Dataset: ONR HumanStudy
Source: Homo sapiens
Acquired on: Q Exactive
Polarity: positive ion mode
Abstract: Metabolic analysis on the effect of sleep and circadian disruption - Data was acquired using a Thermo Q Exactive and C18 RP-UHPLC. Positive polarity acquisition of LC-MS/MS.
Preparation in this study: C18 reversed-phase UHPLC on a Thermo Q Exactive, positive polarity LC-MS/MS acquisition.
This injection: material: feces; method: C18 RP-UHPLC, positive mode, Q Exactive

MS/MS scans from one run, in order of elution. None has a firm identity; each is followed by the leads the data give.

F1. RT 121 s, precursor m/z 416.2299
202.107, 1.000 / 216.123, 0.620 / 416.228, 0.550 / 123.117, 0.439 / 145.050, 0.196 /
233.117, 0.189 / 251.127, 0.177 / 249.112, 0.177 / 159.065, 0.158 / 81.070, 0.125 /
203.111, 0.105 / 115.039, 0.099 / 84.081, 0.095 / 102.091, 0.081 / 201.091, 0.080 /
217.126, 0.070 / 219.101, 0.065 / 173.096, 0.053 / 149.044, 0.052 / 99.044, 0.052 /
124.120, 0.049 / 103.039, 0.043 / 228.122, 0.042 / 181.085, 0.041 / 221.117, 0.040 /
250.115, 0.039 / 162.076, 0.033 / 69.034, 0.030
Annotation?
Likely formula C20H33NO8 ([M+H]+, ion C20H34NO8+). A better scan would help confirm this. (p = 0.84).
Assigned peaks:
  81.070 C6H9+
  84.081 C5H10N+
  99.044 C5H7O2+
  102.091 C5H12NO+
  103.039 C4H7O3+
  115.039 C5H7O3+
  123.117 C9H15+
  145.050 C6H9O4+
  149.044 C5H9O5+
  159.065 C7H11O4+
  173.096 C12H13O+
  181.085 C10H13O3+
  201.091 C13H13O2+
  202.107 C9H16NO4+
  216.123 C10H18NO4+
  219.101 C13H15O3+
  221.117 C13H17O3+
  228.122 C11H18NO4+
  251.127 C14H19O4+
  416.228 precursor

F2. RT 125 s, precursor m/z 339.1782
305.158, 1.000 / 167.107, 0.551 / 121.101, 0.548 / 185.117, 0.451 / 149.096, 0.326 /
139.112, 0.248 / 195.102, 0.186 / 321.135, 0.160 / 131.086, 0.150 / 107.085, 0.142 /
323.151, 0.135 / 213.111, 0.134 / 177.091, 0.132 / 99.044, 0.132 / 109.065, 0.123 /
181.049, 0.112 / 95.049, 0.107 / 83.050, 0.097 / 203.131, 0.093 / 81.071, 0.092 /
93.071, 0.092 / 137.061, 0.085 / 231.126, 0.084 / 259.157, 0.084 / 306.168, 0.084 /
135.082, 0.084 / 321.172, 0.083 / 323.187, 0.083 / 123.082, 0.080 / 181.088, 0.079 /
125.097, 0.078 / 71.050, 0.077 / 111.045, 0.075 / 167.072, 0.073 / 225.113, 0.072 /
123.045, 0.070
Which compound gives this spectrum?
Small ions: 131.086 C10H11+, 111.045 C6H7O2+, 107.085 C8H11+, 93.071 C7H9+, 83.050 C5H7O+, 81.071 C6H9+, 71.050 C4H7O+.

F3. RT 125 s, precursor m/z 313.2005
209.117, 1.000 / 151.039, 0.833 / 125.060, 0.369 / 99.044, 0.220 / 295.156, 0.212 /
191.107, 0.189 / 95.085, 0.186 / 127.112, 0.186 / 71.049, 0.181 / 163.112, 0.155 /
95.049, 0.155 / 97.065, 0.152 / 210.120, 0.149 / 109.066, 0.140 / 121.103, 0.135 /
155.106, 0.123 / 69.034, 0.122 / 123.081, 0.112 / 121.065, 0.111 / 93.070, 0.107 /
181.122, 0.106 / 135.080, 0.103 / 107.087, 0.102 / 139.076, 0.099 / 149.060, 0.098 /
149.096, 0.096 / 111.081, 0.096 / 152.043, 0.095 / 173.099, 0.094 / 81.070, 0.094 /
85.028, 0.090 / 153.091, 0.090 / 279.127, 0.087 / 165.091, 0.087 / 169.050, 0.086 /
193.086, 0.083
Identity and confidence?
Best ion formula, uncertain: C17H29O5+. This ion alone may not settle the call. (p = 0.78).
Assigned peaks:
  69.034 C4H5O+
  71.049 C4H7O+
  81.070 C6H9+
  85.028 C4H5O2+
  93.070 C7H9+
  95.049 C6H7O+
  95.085 C7H11+
  97.065 C6H9O+
  99.044 C5H7O2+
  107.087 C8H11+
  109.066 C7H9O+
  111.081 C7H11O+
  121.065 C8H9O+
  125.060 C7H9O2+
  127.112 C8H15O+
  135.080 C9H11O+
  139.076 C8H11O2+
  149.060 C9H9O2+
  149.096 C10H13O+
  151.039 C8H7O3+
  153.091 C9H13O2+
  155.106 C9H15O2+
  163.112 C11H15O+
  165.091 C10H13O2+
  169.050 C8H9O4+
  181.122 C11H17O2+
  209.117 C12H17O3+

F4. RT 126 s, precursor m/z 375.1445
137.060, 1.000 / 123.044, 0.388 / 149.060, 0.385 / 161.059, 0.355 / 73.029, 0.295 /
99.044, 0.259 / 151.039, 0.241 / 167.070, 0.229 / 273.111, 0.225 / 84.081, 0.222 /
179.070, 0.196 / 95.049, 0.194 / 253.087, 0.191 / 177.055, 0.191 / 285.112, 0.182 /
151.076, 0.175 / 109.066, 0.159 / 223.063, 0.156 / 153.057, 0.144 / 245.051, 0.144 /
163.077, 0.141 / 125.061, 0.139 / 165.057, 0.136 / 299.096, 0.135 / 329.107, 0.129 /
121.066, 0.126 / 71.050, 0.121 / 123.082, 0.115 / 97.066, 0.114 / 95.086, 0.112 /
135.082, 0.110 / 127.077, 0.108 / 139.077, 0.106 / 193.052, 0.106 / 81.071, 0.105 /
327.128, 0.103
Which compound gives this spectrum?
Small ions: 109.066 C7H9O+, 97.066 C6H9O+, 95.086 C7H11+, 84.081 C5H10N+, 81.071 C6H9+, 73.029 C3H5O2+, 71.050 C4H7O+. Often a marker: 84.081 (lysine or pipecolate immonium); isomers are possible. Candidate ion formulas, none certain: C21H19N4O3+, score 0.27.

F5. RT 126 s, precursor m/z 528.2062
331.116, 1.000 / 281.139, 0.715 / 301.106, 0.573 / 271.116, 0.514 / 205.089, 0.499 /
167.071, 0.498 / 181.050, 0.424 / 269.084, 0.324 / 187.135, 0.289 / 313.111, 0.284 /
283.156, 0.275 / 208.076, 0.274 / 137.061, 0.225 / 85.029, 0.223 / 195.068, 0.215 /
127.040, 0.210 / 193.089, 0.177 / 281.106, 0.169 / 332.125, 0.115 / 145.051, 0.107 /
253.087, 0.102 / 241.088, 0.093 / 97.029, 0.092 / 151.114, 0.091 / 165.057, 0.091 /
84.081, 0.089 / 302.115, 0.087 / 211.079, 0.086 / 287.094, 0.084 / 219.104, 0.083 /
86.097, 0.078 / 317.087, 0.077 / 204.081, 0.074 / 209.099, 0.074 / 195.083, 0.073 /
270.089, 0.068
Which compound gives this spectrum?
Best ion formula, uncertain: C24H34NO12+. A better scan would help confirm this. (p = 0.73).
Assigned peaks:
  85.029 C4H5O2+
  97.029 C5H5O2+
  167.071 C9H11O3+
  181.050 C9H9O4+
  204.081 C15H10N+
  208.076 C14H10NO+
  253.087 C16H13O3+
  271.116 C13H19O6+
  281.139 C15H21O5+
  283.156 C15H23O5+
  301.106 C17H17O5+
  313.111 C11H21O10+
  317.087 C13H17O9+
  331.116 C18H19O6+

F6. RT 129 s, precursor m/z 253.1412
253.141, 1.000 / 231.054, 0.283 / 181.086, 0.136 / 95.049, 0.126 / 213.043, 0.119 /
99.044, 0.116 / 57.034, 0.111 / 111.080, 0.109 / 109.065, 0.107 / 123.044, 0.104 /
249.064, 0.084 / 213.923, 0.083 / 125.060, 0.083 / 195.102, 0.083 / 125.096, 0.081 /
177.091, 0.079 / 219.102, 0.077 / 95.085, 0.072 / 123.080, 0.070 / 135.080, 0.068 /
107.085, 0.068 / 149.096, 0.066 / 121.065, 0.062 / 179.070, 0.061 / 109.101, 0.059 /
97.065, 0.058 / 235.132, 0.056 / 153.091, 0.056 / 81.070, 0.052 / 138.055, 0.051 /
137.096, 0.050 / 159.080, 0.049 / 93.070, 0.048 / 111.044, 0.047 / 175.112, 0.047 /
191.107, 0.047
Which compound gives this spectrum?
Neutral losses: H2O to 235.132. Small ions: 109.101 C8H13+, 95.085 C7H11+, 81.070 C6H9+, 57.034 C3H5O+.

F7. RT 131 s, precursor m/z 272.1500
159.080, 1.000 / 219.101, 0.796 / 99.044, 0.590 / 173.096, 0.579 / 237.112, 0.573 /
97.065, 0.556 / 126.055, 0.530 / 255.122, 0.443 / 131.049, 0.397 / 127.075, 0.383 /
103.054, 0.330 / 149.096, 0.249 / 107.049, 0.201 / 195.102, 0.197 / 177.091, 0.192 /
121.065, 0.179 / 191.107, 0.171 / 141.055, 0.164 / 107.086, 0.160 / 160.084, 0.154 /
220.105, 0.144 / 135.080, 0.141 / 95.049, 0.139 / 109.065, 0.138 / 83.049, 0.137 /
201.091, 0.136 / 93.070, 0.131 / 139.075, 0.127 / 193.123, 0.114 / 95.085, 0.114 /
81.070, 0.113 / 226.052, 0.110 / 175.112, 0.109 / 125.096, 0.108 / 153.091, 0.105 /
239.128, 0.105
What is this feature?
Best ion formula, uncertain: C13H22NO5+. (p = 0.78).
Assigned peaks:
  81.070 C6H9+
  83.049 C5H7O+
  93.070 C7H9+
  95.049 C6H7O+
  95.085 C7H11+
  97.065 C6H9O+
  99.044 C5H7O2+
  103.054 C8H7+
  107.049 C7H7O+
  107.086 C8H11+
  109.065 C7H9O+
  121.065 C8H9O+
  127.075 C7H11O2+
  131.049 C9H7O+
  135.080 C9H11O+
  139.075 C8H11O2+
  141.055 C7H9O3+
  149.096 C10H13O+
  153.091 C9H13O2+
  159.080 C11H11O+
  173.096 C12H13O+
  175.112 C12H15O+
  177.091 C11H13O2+
  191.107 C12H15O2+
  193.123 C12H17O2+
  195.102 C11H15O3+
  201.091 C13H13O2+
  219.101 C13H15O3+
  237.112 C13H17O4+
  255.122 C13H19O5+

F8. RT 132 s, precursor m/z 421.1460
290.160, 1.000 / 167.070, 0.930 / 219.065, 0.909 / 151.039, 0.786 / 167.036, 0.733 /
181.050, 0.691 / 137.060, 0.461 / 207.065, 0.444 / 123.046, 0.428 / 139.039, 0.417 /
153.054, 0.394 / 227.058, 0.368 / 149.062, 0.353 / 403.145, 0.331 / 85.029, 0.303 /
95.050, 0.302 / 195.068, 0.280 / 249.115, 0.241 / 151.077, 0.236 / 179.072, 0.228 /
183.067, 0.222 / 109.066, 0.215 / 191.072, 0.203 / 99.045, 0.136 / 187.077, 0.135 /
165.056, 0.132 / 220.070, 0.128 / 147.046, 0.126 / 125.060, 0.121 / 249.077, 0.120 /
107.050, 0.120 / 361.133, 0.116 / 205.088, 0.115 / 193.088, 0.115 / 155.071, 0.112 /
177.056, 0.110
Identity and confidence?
Likely formula C21H24O9 ([M+H]+, ion C21H25O9+). A better scan would help confirm this. (p = 0.75).
Assigned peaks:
  85.029 C4H5O2+
  95.050 C6H7O+
  99.045 C5H7O2+
  107.050 C7H7O+
  109.066 C7H9O+
  125.060 C7H9O2+
  137.060 C8H9O2+
  139.039 C7H7O3+
  151.039 C8H7O3+
  153.054 C8H9O3+
  155.071 C8H11O3+
  167.070 C9H11O3+
  181.050 C9H9O4+
  207.065 C11H11O4+
  219.065 C12H11O4+
  249.077 C13H13O5+

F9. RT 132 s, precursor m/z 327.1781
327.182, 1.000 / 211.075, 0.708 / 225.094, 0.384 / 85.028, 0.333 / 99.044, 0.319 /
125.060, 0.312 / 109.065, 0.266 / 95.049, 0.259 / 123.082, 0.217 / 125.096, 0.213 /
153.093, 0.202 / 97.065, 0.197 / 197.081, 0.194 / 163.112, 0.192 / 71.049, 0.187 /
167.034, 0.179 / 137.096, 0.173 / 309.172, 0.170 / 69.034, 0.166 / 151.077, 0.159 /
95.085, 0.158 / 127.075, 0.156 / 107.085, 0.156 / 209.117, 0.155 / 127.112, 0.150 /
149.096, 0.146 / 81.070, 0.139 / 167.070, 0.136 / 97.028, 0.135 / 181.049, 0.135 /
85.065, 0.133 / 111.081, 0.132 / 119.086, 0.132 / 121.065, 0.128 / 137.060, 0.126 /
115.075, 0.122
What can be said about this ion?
Small ions: 119.086 C9H11+, 107.085 C8H11+, 95.085 C7H11+, 85.028 C4H5O2+, 81.070 C6H9+.

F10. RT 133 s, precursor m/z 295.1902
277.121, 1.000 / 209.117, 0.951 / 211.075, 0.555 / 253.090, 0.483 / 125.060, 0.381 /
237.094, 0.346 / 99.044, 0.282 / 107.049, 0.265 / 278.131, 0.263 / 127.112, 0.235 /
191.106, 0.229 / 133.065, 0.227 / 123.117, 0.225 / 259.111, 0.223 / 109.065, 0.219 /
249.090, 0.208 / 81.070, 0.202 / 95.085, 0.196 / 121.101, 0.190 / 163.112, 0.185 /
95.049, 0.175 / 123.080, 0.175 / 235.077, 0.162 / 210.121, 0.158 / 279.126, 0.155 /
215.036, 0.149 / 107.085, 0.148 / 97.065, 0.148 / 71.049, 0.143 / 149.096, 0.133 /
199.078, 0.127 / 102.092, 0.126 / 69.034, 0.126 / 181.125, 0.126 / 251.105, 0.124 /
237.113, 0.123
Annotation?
Best ion formula, uncertain: C17H27O4+. (p = 0.81).
Assigned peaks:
  69.034 C4H5O+
  71.049 C4H7O+
  81.070 C6H9+
  95.049 C6H7O+
  95.085 C7H11+
  97.065 C6H9O+
  99.044 C5H7O2+
  107.049 C7H7O+
  107.085 C8H11+
  109.065 C7H9O+
  123.117 C9H15+
  125.060 C7H9O2+
  127.112 C8H15O+
  133.065 C9H9O+
  149.096 C10H13O+
  163.112 C11H15O+
  191.106 C12H15O2+
  209.117 C12H17O3+
  237.113 C13H17O4+

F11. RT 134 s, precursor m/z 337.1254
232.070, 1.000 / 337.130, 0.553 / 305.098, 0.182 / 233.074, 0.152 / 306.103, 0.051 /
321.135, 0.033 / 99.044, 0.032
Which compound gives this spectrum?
Neutral losses: CH4O to 305.098.

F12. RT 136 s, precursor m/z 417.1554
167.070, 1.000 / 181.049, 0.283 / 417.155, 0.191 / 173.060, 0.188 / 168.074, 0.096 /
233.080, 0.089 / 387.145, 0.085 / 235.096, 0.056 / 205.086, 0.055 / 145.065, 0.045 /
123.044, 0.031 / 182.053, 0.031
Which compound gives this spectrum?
Best ion formula, uncertain: C22H25O8+. A better scan would help confirm this. (p = 0.89).
Candidates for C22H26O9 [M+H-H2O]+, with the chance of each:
  Ciwujiatone, COc1cc(C(=O)C2COC(c3cc(OC)c(O)c(OC)c3)C2CO)cc(OC)c1O 0.27
  something else 0.73
Assigned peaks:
  145.065 C10H9O+
  167.070 C9H11O3+
  173.060 C11H9O2+
  181.049 C9H9O4+
  205.086 C12H13O3+
  233.080 C13H13O4+
  235.096 C13H15O4+
  387.145 C21H23O7+
  417.155 precursor

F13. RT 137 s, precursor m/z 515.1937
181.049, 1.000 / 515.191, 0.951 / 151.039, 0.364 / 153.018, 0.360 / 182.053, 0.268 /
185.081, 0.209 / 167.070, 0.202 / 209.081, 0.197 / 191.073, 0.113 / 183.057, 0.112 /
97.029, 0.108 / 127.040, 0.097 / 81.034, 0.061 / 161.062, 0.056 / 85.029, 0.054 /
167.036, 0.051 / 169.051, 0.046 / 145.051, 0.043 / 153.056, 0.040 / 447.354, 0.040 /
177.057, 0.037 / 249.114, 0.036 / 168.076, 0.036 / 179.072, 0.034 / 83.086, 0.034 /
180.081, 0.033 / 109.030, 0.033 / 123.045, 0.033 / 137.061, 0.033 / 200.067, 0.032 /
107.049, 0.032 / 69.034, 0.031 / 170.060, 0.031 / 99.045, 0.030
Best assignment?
Small ions: 97.029 C5H5O2+, 85.029 C4H5O2+, 81.034 C5H5O+.

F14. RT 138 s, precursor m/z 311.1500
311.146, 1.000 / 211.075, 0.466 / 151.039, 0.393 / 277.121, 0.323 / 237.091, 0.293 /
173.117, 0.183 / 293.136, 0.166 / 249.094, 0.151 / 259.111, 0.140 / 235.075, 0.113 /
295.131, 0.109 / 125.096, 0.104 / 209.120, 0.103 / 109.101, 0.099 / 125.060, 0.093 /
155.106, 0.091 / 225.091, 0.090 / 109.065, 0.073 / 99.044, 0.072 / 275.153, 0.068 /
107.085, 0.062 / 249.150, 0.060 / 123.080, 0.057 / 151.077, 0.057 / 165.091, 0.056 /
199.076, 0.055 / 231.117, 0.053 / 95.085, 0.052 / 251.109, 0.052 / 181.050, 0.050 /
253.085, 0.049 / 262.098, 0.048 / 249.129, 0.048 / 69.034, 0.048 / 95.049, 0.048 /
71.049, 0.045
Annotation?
Neutral losses: C6H10O4 to 165.091. Small ions: 109.101 C8H13+, 107.085 C8H11+, 95.085 C7H11+.

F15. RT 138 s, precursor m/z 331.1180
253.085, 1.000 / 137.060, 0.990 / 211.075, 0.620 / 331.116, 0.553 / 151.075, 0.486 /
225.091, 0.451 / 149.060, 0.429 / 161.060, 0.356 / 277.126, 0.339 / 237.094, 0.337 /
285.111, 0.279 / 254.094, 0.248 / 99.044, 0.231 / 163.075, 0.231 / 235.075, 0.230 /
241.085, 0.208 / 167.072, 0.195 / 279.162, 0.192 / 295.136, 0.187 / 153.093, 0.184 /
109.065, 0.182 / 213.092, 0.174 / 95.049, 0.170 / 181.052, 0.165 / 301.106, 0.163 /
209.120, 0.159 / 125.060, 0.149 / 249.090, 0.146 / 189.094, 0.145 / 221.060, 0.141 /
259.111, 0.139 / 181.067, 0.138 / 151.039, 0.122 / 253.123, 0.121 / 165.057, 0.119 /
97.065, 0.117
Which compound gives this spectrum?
Likely formula C18H18O6 ([M+H]+, ion C18H19O6+). (p = 0.82).
Candidates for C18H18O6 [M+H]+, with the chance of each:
  Ficusal, COc1cc(C2Oc3c(OC)cc(C=O)cc3C2CO)ccc1O 0.34
  COc1cc(O)cc(C2Oc3c(OC)cc(C=O)cc3C2CO)c1 0.10
  something else 0.56
Assigned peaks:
  95.049 C6H7O+
  97.065 C6H9O+
  99.044 C5H7O2+
  109.065 C7H9O+
  125.060 C7H9O2+
  137.060 C8H9O2+
  149.060 C9H9O2+
  151.039 C8H7O3+
  151.075 C9H11O2+
  161.060 C10H9O2+
  163.075 C10H11O2+
  211.075 C14H11O2+
  213.092 C14H13O2+
  221.060 C15H9O2+
  225.091 C15H13O2+
  235.075 C16H11O2+
  241.085 C15H13O3+
  249.090 C17H13O2+
  253.085 C16H13O3+
  253.123 C17H17O2+
  285.111 C17H17O4+
  301.106 C17H17O5+
  331.116 precursor

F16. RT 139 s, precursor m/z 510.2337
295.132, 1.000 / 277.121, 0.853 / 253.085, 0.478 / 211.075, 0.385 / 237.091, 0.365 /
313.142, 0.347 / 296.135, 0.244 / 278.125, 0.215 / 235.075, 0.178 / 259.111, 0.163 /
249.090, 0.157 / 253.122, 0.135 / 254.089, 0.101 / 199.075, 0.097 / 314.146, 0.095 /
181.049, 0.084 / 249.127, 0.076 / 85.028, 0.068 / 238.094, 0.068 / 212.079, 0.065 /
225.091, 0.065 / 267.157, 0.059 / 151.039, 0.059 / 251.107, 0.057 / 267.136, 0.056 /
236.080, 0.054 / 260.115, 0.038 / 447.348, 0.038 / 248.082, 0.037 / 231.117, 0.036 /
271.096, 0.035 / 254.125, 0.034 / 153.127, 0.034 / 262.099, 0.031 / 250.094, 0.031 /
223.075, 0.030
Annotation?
Likely formula C25H32O10 ([M+NH4]+, ion C25H36NO10+). (p = 1.00).
Assigned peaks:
  85.028 C4H5O2+
  151.039 C8H7O3+
  181.049 C9H9O4+
  199.075 C13H11O2+
  211.075 C14H11O2+
  225.091 C15H13O2+
  235.075 C16H11O2+
  237.091 C16H13O2+
  249.090 C17H13O2+
  249.127 C18H17O+
  251.107 C17H15O2+
  253.085 C16H13O3+
  253.122 C17H17O2+
  259.111 C19H15O+
  267.136 C18H19O2+
  267.157 C15H23O4+
  277.121 C19H17O2+
  313.142 C19H21O4+
